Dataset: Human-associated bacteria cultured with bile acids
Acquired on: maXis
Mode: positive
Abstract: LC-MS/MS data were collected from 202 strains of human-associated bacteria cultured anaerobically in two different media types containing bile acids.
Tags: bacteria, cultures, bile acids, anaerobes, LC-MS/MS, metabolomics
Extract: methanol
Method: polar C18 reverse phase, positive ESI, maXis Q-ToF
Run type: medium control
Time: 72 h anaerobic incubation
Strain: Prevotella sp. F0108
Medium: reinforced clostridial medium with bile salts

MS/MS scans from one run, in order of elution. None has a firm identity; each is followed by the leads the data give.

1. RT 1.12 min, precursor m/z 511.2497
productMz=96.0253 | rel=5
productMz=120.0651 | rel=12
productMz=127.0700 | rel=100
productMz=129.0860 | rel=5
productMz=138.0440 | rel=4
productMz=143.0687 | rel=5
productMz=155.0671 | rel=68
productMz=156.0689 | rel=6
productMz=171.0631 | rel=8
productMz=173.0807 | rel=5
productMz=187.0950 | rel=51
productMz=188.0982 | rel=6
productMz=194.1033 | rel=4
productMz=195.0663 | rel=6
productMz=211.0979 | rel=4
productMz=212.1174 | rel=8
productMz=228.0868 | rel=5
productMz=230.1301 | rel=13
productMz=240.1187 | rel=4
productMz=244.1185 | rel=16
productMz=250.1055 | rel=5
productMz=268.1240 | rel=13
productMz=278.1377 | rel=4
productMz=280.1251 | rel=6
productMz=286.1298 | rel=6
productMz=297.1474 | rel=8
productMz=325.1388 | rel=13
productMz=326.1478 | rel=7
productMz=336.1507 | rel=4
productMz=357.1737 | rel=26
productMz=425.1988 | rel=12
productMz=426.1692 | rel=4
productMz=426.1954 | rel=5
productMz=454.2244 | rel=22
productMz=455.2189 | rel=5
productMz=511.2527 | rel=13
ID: Composition C22H35N6O8+; not identified further. Class: Polypeptides. This scan alone may not settle the call.
Peak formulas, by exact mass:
- 511.2527 C22H35N6O8+ precursor
- 357.1737 C10H25N6O8+ loss of C12H10
- 336.1507 C11H22N5O7+ loss of C11H13NO
- 325.1388 C15H21N2O6+ loss of C7H14N4O2
- 280.1251 C8H18N5O6+
- 278.1377 C15H20NO4+
- 268.1240 C7H18N5O6+
- 240.1187 C7H18N3O6+
- 212.1174 C13H14N3+
- 211.0979 C12H11N4+
- 195.0663 C11H7N4+
- 173.0807 C8H13O4+
- 120.0651 C4H10NO3+

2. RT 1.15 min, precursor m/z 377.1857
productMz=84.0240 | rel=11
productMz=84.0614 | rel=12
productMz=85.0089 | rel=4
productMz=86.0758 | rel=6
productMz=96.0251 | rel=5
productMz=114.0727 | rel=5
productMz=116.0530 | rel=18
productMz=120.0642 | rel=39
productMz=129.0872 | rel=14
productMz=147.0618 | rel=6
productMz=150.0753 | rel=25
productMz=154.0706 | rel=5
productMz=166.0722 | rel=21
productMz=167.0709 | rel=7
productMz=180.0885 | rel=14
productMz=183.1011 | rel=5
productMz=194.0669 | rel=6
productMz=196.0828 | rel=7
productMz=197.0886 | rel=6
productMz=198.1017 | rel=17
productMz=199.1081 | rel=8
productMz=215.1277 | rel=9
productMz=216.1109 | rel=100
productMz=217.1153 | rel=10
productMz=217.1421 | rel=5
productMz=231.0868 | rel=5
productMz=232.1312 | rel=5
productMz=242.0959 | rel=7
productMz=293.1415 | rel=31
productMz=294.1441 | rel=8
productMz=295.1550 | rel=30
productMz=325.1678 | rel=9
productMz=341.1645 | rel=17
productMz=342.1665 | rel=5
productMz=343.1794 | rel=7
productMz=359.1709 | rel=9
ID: Losses from the precursor: 2 H2O to 341.1645. Small ions: 167.0709 C9H11O3+.

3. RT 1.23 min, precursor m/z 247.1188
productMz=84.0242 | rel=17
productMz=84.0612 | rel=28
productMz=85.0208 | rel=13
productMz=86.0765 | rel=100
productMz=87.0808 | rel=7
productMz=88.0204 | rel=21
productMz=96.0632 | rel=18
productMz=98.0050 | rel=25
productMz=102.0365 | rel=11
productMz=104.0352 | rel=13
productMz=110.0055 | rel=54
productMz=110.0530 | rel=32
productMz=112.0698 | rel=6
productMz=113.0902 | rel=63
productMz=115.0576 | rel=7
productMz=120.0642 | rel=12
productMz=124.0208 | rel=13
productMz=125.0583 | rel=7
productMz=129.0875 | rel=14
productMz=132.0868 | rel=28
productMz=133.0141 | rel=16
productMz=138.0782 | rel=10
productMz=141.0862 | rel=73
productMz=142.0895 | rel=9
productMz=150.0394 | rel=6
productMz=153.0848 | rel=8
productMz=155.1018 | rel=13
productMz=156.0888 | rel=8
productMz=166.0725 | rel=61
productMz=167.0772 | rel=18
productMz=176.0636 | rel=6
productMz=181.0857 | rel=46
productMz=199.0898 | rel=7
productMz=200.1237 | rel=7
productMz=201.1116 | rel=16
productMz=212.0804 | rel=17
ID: Losses from the precursor: H2O + NH3 to 212.0804.

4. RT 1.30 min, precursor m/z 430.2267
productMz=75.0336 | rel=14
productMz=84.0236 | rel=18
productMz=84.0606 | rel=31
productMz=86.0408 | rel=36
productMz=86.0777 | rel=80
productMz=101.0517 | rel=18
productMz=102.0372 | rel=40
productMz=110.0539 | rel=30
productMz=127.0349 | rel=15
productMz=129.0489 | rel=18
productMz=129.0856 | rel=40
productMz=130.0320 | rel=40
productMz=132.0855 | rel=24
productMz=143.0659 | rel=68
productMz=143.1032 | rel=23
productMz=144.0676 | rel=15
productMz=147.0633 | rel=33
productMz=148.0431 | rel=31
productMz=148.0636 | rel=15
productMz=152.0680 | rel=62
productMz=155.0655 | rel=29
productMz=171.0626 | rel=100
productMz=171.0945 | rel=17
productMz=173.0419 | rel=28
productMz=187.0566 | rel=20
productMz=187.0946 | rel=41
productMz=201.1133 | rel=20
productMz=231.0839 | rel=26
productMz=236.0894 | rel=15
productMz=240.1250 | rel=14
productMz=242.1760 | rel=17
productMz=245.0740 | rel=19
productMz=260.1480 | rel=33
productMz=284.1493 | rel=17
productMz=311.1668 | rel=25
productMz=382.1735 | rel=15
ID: Tentative composition C18H32N5O7+. This scan alone may not settle the call.

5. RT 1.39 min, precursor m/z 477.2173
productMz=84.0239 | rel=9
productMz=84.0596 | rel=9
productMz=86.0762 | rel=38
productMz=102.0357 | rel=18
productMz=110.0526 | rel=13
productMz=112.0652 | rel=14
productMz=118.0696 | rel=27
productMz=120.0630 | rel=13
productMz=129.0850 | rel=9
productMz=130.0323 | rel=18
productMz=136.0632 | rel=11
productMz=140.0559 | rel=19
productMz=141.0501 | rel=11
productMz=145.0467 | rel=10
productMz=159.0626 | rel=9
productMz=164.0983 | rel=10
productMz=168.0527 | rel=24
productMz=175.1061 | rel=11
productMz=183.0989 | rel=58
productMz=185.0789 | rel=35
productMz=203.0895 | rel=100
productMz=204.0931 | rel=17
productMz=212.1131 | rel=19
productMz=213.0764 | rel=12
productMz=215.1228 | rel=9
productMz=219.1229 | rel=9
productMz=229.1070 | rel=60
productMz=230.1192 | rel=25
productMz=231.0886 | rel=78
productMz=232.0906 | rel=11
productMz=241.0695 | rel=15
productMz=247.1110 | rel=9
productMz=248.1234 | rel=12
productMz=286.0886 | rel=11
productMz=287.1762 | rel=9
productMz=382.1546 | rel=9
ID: C19H33N4O10+; most likely C19H32N4O10 as [M+H]+. No structure assigned. This scan alone may not settle the call.
Peak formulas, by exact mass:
- 287.1762 C17H23N2O2+ loss of C2H10N2O8
- 286.0886 C7H16N3O9+ loss of C12H17NO
- 248.1234 C9H18N3O5+
- 231.0886 C11H11N4O2+
- 212.1131 C7H18NO6+
- 185.0789 C7H11N3O3+•
- 168.0527 C7H8N2O3+•
- 141.0501 C2H9N2O5+
- 140.0559 C3H10NO5+
- 136.0632 C7H8N2O+•

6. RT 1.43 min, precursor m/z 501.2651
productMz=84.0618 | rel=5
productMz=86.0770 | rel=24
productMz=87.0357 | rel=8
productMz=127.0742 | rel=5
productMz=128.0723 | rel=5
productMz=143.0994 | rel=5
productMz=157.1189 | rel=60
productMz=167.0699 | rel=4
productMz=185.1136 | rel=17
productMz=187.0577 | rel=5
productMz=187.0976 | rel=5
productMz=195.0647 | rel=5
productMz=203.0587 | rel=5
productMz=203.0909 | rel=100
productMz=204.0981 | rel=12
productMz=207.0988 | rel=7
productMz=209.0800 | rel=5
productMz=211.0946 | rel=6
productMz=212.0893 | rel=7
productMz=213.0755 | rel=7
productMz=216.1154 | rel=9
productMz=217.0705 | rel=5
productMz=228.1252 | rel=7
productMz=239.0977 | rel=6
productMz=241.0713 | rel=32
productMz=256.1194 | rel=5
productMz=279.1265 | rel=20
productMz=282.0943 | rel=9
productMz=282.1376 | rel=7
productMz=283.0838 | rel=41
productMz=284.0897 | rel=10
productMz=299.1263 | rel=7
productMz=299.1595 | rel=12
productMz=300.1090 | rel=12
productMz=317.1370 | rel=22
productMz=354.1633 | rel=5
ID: C21H37N6O8+; most likely C21H36N6O8 as [M+H]+. No structure assigned. This scan alone may not settle the call.
Peak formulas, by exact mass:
- 354.1633 C11H24N5O8+ loss of C10H13N
- 300.1090 C13H18NO7+
- 299.1595 C14H23N2O5+
- 282.0943 C8H16N3O8+
- 279.1265 C18H17NO2+•
- 239.0977 C6H15N4O6+
- 228.1252 C12H14N5+
- 217.0705 C9H13O6+
- 213.0755 C10H13O5+
- 211.0946 C7H11N6O2+
- 209.0800 C11H13O4+
- 204.0981 C7H14N3O4+
- 203.0909 C9H15O5+
- 195.0647 C10H11O4+
- 185.1136 C6H13N6O+
- 167.0699 C9H11O3+

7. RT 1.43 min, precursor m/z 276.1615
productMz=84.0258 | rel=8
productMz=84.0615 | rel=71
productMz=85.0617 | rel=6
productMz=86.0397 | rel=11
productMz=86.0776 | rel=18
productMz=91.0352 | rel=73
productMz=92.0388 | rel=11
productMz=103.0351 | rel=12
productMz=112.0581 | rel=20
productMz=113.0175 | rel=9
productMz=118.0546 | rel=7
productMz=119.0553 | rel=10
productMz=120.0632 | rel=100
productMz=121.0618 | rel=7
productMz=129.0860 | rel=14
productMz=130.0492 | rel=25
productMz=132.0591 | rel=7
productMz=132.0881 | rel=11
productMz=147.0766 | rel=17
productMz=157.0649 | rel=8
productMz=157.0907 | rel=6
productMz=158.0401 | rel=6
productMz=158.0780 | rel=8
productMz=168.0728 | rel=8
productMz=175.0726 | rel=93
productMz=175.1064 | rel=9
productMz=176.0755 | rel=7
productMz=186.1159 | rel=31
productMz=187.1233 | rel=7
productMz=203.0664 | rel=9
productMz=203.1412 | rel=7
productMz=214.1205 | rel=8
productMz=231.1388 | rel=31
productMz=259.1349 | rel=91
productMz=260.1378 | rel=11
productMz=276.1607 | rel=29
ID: Losses from the precursor: NH3 to 259.1349, CH3NO to 231.1388. Small ions: 130.0492 C5H8NO3+.

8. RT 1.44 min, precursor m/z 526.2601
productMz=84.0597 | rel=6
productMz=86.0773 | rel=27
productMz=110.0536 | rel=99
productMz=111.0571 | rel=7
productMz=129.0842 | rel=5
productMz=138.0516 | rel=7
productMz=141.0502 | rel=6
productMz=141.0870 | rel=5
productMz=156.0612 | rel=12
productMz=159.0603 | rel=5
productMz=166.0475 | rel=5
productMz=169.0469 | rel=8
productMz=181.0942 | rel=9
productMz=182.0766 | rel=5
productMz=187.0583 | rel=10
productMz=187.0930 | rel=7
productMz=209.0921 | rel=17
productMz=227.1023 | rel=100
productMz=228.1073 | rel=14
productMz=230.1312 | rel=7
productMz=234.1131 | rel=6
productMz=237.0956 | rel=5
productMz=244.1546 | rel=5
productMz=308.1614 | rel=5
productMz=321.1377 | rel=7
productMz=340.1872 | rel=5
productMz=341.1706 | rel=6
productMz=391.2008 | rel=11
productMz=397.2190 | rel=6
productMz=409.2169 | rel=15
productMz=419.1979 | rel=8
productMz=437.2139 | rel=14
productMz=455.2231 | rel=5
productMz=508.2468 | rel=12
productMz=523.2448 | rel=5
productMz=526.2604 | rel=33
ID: [M+H]+ of C22H35N7O8; a weak lead is CC(C)CC(NC(=O)CNC(=O)C(N)CCC(=O)O)C(=O)NC(Cc1cnc[nH]1)C(=O)NC(C)C(=O)O or something close to it. Class: Polypeptides. This scan alone may not settle the call.
Peak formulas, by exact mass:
- 526.2604 C22H36N7O8+ precursor
- 455.2231 C19H31N6O7+ loss of C3H5NO
- 437.2139 C19H29N6O6+ loss of C3H7NO2
- 397.2190 C17H29N6O5+ loss of C5H7NO3
- 341.1706 C16H25N2O6+ loss of C6H11N5O2
- 340.1872 C16H26N3O5+ loss of C6H10N4O3
- 308.1614 C15H22N3O4+
- 234.1131 C13H16NO3+
- 227.1023 C10H15N2O4+
- 209.0921 C10H13N2O3+
- 182.0766 C4H12N3O5+
- 141.0502 C2H9N2O5+
Structure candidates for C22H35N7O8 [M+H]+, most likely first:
- CC(C)CC(NC(=O)CNC(=O)C(N)CCC(=O)O)C(=O)NC(Cc1cnc[nH]1)C(=O)NC(C)C(=O)O: 0.20
- none of these: 0.80

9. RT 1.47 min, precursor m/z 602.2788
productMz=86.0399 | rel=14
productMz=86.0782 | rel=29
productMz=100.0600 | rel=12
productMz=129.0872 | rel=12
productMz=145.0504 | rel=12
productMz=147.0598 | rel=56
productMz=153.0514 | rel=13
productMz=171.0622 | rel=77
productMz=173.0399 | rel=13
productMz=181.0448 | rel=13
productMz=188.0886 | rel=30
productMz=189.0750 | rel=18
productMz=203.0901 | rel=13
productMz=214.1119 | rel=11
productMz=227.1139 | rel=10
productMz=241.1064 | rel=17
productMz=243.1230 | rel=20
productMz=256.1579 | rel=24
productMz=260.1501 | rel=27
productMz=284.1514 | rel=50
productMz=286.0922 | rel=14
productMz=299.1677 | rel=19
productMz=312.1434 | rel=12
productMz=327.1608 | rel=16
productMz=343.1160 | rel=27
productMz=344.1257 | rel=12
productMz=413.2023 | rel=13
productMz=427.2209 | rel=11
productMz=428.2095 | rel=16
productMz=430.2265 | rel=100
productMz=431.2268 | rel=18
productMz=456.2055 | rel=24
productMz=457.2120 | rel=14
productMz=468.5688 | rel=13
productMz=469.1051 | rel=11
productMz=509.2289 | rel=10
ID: C24H40N7O11+; most likely C24H39N7O11 as [M+H]+. No structure assigned. This scan alone may not settle the call.
Peak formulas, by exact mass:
- 457.2120 C16H33N4O11+ loss of C8H7N3
- 456.2055 C14H30N7O10+ loss of C10H10O
- 428.2095 C13H30N7O9+ loss of C11H10O2
- 344.1257 C19H20O6+•
- 312.1434 C15H22NO6+
- 299.1677 C8H23N6O6+
- 284.1514 C15H18N5O+
- 256.1579 C16H20N2O+•
- 241.1064 C12H17O5+
- 227.1139 C9H15N4O3+
- 189.0750 C8H13O5+
- 181.0448 C4H9N2O6+
- 173.0399 C2H9N2O7+

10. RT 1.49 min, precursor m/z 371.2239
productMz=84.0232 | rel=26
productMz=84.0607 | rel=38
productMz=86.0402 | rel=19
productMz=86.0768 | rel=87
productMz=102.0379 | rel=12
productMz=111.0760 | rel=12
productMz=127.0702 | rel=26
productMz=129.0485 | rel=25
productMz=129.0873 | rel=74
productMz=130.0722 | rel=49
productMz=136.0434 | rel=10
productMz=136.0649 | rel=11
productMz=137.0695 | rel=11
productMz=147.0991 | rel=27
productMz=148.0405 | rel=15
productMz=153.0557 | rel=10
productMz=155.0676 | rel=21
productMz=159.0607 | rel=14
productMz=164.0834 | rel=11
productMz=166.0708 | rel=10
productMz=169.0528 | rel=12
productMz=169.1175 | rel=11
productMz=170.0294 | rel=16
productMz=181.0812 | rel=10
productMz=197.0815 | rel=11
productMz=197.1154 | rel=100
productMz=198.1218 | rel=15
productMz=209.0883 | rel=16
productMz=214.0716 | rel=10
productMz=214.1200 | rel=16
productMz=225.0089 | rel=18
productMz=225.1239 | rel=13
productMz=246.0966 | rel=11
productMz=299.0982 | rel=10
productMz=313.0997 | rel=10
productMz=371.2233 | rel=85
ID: Unassigned.

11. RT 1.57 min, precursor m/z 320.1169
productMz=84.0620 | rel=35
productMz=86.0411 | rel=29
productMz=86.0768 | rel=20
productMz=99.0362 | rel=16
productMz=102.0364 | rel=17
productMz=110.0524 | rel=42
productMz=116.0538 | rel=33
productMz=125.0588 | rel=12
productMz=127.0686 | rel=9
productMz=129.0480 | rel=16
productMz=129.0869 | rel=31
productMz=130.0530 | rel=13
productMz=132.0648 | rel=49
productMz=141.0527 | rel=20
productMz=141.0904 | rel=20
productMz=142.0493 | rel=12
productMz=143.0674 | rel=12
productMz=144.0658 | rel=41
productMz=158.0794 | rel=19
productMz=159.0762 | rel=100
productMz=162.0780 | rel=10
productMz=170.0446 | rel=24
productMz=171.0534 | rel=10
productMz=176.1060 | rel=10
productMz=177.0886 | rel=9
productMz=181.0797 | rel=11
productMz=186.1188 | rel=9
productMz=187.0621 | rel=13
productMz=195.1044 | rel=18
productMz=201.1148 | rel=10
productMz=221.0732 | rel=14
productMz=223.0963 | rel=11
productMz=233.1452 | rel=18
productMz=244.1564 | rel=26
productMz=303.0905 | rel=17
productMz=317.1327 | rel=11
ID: Losses from the precursor: NH3 to 303.0905. Small ions: 144.0658 C6H10NO3+, 142.0493 C6H8NO3+, 132.0648 C5H10NO3+.

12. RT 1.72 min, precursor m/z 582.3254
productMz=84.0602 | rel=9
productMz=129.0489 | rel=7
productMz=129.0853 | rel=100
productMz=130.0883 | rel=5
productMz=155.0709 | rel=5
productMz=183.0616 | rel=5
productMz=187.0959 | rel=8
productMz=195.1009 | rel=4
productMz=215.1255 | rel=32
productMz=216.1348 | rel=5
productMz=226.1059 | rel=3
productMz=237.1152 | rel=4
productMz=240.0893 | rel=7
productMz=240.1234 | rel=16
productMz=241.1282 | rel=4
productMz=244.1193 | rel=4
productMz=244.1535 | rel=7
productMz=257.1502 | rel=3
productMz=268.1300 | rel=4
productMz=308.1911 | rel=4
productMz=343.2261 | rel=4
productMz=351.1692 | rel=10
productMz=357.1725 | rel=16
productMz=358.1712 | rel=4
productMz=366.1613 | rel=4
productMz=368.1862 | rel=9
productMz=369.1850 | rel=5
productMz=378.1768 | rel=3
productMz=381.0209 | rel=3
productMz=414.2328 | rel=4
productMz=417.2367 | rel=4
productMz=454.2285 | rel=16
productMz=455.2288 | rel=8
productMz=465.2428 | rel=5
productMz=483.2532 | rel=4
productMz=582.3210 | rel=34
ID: Composition C26H44N7O8+; not identified further. This scan alone may not settle the call.

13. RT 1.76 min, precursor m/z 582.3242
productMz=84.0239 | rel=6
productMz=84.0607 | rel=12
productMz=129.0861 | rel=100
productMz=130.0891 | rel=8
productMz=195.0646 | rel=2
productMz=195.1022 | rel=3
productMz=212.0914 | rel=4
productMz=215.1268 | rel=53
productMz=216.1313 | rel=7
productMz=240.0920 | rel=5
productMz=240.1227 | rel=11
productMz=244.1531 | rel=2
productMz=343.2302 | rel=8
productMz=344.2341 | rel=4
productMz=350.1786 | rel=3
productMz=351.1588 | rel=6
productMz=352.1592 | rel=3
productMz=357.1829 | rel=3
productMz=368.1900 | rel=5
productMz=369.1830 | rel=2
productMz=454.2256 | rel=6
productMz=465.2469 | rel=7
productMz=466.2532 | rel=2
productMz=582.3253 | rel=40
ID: Composition C26H44N7O8+; not identified further. This scan alone may not settle the call.

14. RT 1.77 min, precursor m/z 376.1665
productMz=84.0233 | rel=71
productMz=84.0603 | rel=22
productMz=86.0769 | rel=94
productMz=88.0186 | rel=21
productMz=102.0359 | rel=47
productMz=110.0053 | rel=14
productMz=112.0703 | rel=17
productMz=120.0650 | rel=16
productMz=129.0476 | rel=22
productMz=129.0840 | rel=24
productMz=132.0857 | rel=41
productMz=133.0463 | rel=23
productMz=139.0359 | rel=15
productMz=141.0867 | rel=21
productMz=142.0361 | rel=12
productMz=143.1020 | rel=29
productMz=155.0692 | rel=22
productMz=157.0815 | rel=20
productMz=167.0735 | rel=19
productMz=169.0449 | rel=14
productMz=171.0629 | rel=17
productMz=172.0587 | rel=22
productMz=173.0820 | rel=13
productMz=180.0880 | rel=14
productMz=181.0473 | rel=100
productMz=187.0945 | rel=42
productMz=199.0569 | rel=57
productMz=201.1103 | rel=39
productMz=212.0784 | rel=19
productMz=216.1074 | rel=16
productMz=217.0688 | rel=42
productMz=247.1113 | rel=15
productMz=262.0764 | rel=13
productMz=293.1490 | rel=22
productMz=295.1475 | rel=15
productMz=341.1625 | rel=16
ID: Tentative composition C19H23FN3O4+. This scan alone may not settle the call.

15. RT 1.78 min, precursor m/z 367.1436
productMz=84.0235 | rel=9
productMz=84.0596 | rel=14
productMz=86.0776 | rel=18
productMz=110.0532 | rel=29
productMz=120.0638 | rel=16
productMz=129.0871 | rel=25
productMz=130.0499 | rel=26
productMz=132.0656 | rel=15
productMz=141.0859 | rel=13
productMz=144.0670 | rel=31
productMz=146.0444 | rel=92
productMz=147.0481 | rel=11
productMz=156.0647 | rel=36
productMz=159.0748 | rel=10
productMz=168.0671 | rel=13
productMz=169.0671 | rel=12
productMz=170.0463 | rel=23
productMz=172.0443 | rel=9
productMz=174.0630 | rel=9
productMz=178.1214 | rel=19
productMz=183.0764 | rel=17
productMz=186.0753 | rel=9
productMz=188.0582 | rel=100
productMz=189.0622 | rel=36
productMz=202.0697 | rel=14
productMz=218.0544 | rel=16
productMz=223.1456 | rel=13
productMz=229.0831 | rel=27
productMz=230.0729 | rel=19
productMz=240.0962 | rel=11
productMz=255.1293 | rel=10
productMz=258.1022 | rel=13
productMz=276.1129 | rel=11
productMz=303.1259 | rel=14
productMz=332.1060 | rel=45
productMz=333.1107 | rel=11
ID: Losses from the precursor: H2O + NH3 to 332.1060, CH2O2 + H2O to 303.1259. Small ions: 132.0656 C5H10NO3+, 130.0499 C5H8NO3+.

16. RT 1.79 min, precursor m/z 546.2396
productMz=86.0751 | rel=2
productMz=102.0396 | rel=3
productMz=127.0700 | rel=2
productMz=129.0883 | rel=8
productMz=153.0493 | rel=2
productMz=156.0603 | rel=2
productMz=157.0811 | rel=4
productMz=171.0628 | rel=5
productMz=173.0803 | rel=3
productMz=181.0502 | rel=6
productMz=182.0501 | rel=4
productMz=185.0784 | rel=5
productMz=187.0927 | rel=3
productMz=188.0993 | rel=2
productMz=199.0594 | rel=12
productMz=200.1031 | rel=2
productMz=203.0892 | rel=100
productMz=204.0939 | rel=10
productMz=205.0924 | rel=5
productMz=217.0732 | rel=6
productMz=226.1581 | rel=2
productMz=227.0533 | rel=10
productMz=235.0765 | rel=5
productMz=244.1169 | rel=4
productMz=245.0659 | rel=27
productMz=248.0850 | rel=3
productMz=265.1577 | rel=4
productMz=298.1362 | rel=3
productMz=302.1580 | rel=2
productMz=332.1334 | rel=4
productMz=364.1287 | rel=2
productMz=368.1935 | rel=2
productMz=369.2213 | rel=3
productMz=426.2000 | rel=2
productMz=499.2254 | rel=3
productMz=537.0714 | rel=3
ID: C22H36N5O11+; most likely C22H35N5O11 as [M+H]+. No structure assigned. This scan alone may not settle the call.
Peak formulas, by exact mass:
- 332.1334 C14H22NO8+
- 244.1169 C11H18NO5+
- 235.0765 C16H11O2+
- 227.0533 C8H9N3O5+•
- 199.0594 C9H11O5+
Structure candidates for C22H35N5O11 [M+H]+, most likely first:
- CC(C)C(NC(=O)C(CC(=O)O)NC(=O)C(N)CCC(=O)O)C(=O)N1CCCC1C(=O)NC(CO)C(=O)O (in silico): 0.08
- CC(C)C(NC(=O)C(CCC(=O)O)NC(=O)C(N)CC(=O)O)C(=O)N1CCCC1C(=O)NC(CO)C(=O)O (in silico): 0.05
- none of these: 0.87
